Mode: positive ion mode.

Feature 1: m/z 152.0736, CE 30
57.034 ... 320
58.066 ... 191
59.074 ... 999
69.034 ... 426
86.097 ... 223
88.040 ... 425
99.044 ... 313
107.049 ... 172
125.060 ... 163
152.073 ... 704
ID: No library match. No confident formula. By mass alone: 86.097 C5H12N+. Often a marker: 86.097 (leucine or isoleucine immonium); isomers are possible. tR 91 s.

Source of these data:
Organism or sample type: Mus musculus
Instrument: Thermo Q Exactive Orbitrap
Strain: C57BL/6
Material: kidney
Method: positive mode
Time: day 21 after surgery
Treatment: sham surgery
Study: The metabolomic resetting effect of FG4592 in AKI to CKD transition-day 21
